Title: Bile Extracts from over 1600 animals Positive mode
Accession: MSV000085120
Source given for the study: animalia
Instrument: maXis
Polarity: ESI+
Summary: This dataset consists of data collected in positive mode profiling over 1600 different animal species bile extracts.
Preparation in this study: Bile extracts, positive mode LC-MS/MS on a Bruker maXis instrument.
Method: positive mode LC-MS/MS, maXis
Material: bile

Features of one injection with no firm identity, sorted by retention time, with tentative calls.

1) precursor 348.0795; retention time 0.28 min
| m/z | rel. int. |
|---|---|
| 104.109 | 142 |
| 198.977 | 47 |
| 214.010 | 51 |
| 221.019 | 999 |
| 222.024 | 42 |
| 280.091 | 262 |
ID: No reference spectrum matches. Candidate ion formulas, none certain: C18H16ClFNO3+ (86% of fragment height).

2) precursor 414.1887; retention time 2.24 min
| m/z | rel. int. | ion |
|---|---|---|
| 104.108 | 93 | C5H14NO+ |
| 126.059 | 35 |  |
| 136.066 | 35 |  |
| 157.143 | 44 |  |
| 162.047 | 45 |  |
| 164.060 | 42 |  |
| 169.059 | 36 |  |
| 183.145 | 35 |  |
| 184.035 | 154 |  |
| 184.074 | 999 | C5H15NO4P+ |
| 185.078 | 144 |  |
| 202.084 | 39 |  |
| 203.104 | 45 |  |
| 218.082 | 51 |  |
| 231.127 | 104 |  |
| 238.150 | 40 |  |
| 258.092 | 58 |  |
| 281.100 | 64 |  |
| 318.896 | 40 |  |
| 396.165 | 55 |  |
| 414.188 | 80 | C16H33NO9P+ precursor |
ID: A weak lead: LPC 8:1;O2, C16H32NO9P, [M+H]+.

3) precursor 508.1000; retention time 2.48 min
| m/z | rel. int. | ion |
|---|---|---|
| 191.032 | 85 | C5H7N2O6+ |
| 191.073 | 33 |  |
| 192.077 | 21 |  |
| 207.064 | 29 |  |
| 223.058 | 291 |  |
| 224.063 | 56 |  |
| 239.037 | 28 |  |
| 282.038 | 37 |  |
| 300.042 | 339 | C8H14NO9S+ |
| 301.044 | 37 |  |
| 302.042 | 21 |  |
| 314.063 | 21 |  |
| 315.070 | 55 |  |
| 332.069 | 999 |  |
| 333.072 | 161 |  |
| 334.063 | 73 |  |
| 476.073 | 20 |  |
| 508.101 | 57 | C21H22N3O10S+ precursor |
ID: Best ion formula, uncertain: C21H22N3O10S+.

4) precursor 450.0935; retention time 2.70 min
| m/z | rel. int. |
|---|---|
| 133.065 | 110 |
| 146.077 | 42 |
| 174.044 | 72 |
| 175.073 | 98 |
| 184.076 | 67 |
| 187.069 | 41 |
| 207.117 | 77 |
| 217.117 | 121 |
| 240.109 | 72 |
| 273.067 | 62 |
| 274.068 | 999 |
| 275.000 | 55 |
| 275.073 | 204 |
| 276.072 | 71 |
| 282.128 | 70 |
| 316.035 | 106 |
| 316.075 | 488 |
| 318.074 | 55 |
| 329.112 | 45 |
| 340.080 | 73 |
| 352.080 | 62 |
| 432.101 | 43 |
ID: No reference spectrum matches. Candidate ion formulas, none certain: C19H20N3O8S+ (97% of fragment height). Top candidate: [M+H]+ of C19H19N3O8S. Assuming C19H20N3O8S+: main product ions: 175.073 C6H11N2O4+, 133.065 C9H9O+. Mass differences fit C6H8O6 to 274.068.

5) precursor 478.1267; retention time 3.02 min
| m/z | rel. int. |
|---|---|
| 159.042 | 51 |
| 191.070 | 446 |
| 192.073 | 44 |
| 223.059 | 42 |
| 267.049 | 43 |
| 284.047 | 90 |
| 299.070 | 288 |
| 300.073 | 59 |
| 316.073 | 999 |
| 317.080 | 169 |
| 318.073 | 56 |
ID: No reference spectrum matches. Candidate ion formulas, none certain: C21H24N3O8S+ (97% of fragment height). Mass differences fit C6H10O5 to 316.073.

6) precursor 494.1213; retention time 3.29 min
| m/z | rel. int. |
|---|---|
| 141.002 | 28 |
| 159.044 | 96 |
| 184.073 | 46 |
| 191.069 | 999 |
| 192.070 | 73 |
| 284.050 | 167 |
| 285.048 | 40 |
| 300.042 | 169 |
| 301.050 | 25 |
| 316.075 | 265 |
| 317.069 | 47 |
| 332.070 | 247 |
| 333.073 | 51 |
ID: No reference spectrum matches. Candidate ion formulas, none certain: C21H24N3O9S+ (100% of fragment height). Mass differences fit C6H10O5 to 332.070.

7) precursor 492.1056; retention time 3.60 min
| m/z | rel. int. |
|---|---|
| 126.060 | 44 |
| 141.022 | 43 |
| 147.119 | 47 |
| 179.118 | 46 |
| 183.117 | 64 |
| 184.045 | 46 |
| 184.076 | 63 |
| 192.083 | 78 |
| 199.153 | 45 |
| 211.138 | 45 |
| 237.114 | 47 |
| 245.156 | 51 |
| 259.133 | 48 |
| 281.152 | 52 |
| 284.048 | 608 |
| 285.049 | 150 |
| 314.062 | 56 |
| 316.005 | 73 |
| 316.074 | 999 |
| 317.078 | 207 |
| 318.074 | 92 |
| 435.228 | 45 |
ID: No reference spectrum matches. Candidate ion formulas, none certain: C19H27NO10PS+ (97% of fragment height). Mass differences fit C6H8O6 to 316.074.

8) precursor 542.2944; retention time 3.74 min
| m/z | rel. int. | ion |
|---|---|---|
| 173.131 | 161 |  |
| 175.115 | 185 |  |
| 184.076 | 167 | C12H10NO+ |
| 185.137 | 136 |  |
| 227.179 | 194 | C17H23+ |
| 253.195 | 496 | C19H25+ |
| 254.200 | 165 |  |
| 255.209 | 310 | C19H27+ |
| 256.221 | 132 |  |
| 265.197 | 187 | C20H25+ |
| 271.203 | 999 |  |
| 283.204 | 624 | C20H27O+ |
| 284.214 | 145 |  |
| 289.216 | 192 | C19H29O2+ |
| 295.207 | 324 | C21H27O+ |
| 301.216 | 871 | C20H29O2+ |
| 302.217 | 285 |  |
| 313.214 | 274 |  |
| 331.227 | 233 | C21H31O3+ |
| 348.238 | 144 | C17H34NO6+ |
| 366.264 | 218 | C21H36NO4+ |
| 447.242 | 150 | C25H35O7+ |
ID: Best ion formula, uncertain: C27H44NO10+.

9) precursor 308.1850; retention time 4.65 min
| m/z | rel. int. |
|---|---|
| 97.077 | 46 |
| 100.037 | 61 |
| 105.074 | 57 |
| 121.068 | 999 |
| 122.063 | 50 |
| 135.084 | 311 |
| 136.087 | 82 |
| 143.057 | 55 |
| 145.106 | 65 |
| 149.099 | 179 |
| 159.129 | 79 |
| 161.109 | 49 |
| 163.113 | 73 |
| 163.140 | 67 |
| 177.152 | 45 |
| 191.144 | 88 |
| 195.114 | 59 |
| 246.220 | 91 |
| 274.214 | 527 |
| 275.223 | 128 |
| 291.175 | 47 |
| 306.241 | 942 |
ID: The ion is C17H26NO4+. A better scan would help confirm this. Much of the strong signal is not assigned to this ion.

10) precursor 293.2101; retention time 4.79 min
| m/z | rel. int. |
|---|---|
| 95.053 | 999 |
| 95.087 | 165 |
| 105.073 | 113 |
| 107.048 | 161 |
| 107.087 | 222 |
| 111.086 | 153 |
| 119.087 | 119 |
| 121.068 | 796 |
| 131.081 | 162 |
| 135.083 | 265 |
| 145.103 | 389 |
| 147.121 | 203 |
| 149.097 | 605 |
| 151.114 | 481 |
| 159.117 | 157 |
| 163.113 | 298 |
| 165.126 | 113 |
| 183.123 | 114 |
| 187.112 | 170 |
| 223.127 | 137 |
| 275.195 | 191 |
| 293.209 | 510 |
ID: The ion is C18H29O3+. Much of the strong signal is not assigned to this ion.

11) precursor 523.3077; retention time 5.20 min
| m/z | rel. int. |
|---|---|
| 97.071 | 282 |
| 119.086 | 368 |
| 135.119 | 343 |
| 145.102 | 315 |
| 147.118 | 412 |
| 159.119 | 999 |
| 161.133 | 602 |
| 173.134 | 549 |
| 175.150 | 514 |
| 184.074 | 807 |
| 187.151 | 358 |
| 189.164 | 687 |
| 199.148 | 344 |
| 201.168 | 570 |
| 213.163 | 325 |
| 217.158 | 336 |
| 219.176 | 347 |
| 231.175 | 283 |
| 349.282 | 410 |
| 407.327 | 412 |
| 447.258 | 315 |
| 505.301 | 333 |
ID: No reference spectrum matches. Candidate ion formulas, none certain: C29H47O6S+ (95% of fragment height). Mass differences fit H2O to 505.301. Fragments with one fitting formula: 147.118 C11H15+, 145.102 C11H13+, 135.119 C10H15+.

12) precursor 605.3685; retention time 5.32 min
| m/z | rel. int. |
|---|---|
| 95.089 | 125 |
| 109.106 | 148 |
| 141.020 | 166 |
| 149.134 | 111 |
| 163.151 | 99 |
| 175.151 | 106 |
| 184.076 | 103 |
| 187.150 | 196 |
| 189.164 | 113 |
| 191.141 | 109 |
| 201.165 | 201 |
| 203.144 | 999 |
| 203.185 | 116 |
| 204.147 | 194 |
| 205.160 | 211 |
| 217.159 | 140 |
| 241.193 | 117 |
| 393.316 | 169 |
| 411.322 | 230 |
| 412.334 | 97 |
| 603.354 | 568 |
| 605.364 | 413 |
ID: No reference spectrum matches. No formula scored well. Fragments with one fitting formula: 149.134 C11H17+.

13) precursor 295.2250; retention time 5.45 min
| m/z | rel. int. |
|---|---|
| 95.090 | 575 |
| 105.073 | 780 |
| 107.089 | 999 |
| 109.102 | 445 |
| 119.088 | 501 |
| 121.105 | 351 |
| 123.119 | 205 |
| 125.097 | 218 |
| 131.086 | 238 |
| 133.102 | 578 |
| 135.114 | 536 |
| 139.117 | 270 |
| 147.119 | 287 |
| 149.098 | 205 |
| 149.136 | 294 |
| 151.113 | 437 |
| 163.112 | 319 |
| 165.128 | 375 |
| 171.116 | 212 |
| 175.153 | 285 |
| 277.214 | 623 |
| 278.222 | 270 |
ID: The ion is C18H31O3+. Another ion of the same compound would help confirm this. Much of the strong signal is not assigned to this ion.

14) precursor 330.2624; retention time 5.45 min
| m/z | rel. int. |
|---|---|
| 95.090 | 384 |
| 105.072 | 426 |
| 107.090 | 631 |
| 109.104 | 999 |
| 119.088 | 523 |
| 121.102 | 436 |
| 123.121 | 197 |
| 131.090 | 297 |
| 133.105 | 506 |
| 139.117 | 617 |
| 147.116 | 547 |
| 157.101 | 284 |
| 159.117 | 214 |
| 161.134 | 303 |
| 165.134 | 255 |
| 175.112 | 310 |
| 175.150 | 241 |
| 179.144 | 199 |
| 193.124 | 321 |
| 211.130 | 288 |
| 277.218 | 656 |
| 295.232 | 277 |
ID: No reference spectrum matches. No formula scored well. Fragments with one fitting formula: 121.102 C9H13+.

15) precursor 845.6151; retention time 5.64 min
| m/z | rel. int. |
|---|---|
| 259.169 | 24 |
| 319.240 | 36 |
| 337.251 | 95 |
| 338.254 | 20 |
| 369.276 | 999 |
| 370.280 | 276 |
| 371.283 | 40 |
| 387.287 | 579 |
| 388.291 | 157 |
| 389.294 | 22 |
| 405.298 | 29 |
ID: Best ion formula, uncertain: C50H85O10+. Another ion of the same compound would help confirm this.

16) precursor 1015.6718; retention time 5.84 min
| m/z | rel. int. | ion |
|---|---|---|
| 104.110 | 97 |  |
| 146.985 | 23 |  |
| 184.074 | 999 | C5H15NO4P+ |
| 185.079 | 59 |  |
| 459.245 | 88 |  |
| 478.329 | 23 |  |
| 483.247 | 22 |  |
| 496.240 | 27 |  |
| 496.337 | 416 |  |
| 497.342 | 126 |  |
| 498.345 | 25 |  |
| 502.331 | 25 |  |
| 518.321 | 217 |  |
| 519.328 | 65 |  |
| 520.340 | 413 |  |
| 521.343 | 139 |  |
| 522.343 | 22 |  |
| 542.323 | 35 |  |
| 1015.669 | 44 | C50H101N2O14P2+ precursor |
ID: A weak lead: LPC 17:1, C25H50NO7P, [2M+H]+. Another ion of the same compound would help confirm this.

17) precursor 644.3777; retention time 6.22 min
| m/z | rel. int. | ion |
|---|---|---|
| 122.064 | 21 |  |
| 140.073 | 25 |  |
| 152.071 | 32 |  |
| 184.076 | 41 |  |
| 188.092 | 109 | C8H14NO4+ |
| 206.101 | 24 |  |
| 220.036 | 29 |  |
| 294.071 | 30 |  |
| 317.207 | 53 |  |
| 341.303 | 314 | C21H41O3+ |
| 342.306 | 74 |  |
| 347.217 | 61 |  |
| 349.233 | 999 |  |
| 350.235 | 209 |  |
| 351.246 | 133 |  |
| 352.249 | 21 |  |
| 542.320 | 39 |  |
| 560.333 | 51 | C28H51NO8P+ |
ID: Likely formula C29H58NO12P ([M+H]+, ion C29H59NO12P+). Likely class: Glycerophospholipids.
Candidates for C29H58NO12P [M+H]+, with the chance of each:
  CCCCCCCCCCCCCCCCCC(=O)OC(CO)COP(=O)(O)OCCNCC1(O)OCC(O)C(O)C1O 0.20
  CCCCCCCCCCCCCCCCCC(=O)OCC(O)COP(=O)(O)OCCNCC1(O)OCC(O)C(O)C1O 0.19
  not listed 0.61

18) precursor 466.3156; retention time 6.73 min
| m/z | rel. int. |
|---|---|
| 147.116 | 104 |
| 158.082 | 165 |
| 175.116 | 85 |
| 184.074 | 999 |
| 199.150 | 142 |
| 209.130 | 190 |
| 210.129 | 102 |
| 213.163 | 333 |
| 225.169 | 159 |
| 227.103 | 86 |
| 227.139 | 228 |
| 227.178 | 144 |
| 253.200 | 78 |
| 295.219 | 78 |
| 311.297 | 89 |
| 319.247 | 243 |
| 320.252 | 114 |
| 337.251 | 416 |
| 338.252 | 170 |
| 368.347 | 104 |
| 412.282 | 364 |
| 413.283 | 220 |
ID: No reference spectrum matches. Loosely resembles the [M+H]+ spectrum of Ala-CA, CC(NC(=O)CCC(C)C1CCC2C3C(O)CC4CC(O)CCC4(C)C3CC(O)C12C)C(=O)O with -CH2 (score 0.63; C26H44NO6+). No formula scored well.

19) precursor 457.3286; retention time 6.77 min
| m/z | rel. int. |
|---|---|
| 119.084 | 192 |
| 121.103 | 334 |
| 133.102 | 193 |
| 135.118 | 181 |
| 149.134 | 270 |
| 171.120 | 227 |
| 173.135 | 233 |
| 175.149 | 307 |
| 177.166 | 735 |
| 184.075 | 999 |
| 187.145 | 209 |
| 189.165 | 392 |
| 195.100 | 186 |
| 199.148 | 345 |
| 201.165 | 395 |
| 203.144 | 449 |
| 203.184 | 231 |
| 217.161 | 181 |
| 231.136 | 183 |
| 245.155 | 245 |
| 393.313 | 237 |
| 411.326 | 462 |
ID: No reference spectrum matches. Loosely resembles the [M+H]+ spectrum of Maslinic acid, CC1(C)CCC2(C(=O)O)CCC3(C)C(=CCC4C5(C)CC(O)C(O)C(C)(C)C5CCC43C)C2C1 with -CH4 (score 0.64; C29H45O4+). No formula scored well. Mass differences fit CH2O2 to 411.326, CH2O2 + H2O to 393.313. Fragments with one fitting formula: 149.134 C11H17+, 135.118 C10H15+, 133.102 C10H13+, 121.103 C9H13+.

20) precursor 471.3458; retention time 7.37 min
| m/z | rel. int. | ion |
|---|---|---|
| 121.104 | 203 |  |
| 145.106 | 179 |  |
| 147.119 | 252 | C11H15+ |
| 149.133 | 266 | C11H17+ |
| 157.102 | 150 | C12H13+ |
| 159.118 | 270 | C12H15+ |
| 161.135 | 209 | C12H17+ |
| 171.120 | 173 |  |
| 173.134 | 308 | C13H17+ |
| 175.150 | 557 | C13H19+ |
| 177.165 | 625 | C13H21+ |
| 185.136 | 288 |  |
| 189.165 | 256 | C14H21+ |
| 199.148 | 999 | C15H19+ |
| 203.143 | 570 | C14H19O+ |
| 203.180 | 172 | C15H23+ |
| 217.159 | 670 | C15H21O+ |
| 231.138 | 271 | C15H19O2+ |
| 245.150 | 278 |  |
| 259.166 | 230 |  |
| 263.166 | 180 | C16H23O3+ |
| 277.181 | 142 | C17H25O3+ |
ID: Likely formula C30H46O4 ([M+H]+, ion C30H47O4+). A better scan would help confirm this.

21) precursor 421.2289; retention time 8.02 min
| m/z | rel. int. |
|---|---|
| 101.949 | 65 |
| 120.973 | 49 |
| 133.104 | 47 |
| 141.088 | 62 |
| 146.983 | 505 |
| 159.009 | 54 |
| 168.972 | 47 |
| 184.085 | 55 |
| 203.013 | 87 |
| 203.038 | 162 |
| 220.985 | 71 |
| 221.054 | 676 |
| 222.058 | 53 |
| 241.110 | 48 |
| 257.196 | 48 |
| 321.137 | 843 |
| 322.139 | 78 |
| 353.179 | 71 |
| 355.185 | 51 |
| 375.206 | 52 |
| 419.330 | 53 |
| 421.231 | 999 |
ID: [M+Na]+ of C18H39O7P; best candidate, uncertain: Tri(butoxyethyl)phosphate, CCCCOCCOP(=O)(OCCOCCCC)OCCOCCCC.

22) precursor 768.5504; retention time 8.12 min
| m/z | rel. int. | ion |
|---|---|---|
| 146.984 | 590 | C4H4O4P+ |
| 164.995 | 29 |  |
| 184.074 | 999 | C5H15NO4P+ |
| 185.079 | 44 |  |
| 467.247 | 24 |  |
| 563.500 | 181 |  |
| 564.503 | 75 |  |
| 585.483 | 263 |  |
| 586.486 | 115 |  |
| 587.483 | 29 |  |
| 597.484 | 27 |  |
| 709.476 | 188 |  |
| 710.476 | 81 | C39H69NO8P+ |
| 721.475 | 22 |  |
| 768.550 | 215 | C43H79NO8P+ precursor |
ID: Best ion formula, uncertain: C43H79NO8P+.
